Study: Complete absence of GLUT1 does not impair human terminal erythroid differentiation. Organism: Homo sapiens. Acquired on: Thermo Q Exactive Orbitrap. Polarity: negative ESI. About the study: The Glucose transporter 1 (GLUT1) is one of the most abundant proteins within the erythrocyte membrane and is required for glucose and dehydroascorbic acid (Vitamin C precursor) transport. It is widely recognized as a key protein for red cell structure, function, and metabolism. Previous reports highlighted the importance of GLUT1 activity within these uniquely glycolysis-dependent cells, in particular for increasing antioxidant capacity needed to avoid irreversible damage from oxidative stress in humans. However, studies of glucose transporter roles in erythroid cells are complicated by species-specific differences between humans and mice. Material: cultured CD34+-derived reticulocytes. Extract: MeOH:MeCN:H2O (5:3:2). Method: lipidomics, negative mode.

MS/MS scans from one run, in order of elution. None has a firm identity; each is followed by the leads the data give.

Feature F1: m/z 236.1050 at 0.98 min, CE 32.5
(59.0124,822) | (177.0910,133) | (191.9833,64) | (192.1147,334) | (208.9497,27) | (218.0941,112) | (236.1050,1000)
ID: Mass differences fit H2O to 218.0941, CO2 to 192.1147.

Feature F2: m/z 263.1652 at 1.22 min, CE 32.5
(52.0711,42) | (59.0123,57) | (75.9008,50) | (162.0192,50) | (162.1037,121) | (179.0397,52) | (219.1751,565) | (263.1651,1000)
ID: C16H23O3-; most likely C16H24O3 as [M-H]-. No structure assigned.
Fragment ions: 162.1037: C11H14O-• | 219.1751: C15H23O- (CO2 lost) | 263.1651: C16H23O3- precursor

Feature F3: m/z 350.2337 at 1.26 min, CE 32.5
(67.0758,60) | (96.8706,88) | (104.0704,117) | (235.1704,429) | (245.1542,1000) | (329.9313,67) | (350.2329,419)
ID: Ion formula probably C20H32NO4-.
Fragment ions: 104.0704: C4H10NO2- | 245.1542: C16H21O2- (C4H11NO2 lost) | 350.2329: C20H32NO4- precursor

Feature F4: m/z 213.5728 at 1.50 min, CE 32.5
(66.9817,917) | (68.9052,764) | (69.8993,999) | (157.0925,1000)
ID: Reads as inorganic or metal-containing ion.

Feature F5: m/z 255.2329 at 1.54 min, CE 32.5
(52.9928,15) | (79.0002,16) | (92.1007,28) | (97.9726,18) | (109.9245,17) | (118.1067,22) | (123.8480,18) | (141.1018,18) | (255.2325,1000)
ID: Ion formula probably C16H31O2-.

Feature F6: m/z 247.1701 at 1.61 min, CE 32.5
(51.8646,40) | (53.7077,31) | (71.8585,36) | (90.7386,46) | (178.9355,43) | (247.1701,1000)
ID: Ion formula probably C16H23O2-. This scan alone may not settle the call.

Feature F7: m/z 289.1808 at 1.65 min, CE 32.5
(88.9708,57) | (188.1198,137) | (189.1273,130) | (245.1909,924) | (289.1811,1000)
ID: C18H25O3-; most likely C18H26O3 as [M-H]-. No structure assigned.

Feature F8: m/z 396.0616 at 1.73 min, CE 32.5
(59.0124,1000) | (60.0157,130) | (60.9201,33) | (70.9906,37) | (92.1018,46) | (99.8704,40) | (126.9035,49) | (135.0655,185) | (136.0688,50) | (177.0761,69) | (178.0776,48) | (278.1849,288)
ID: Unassigned.
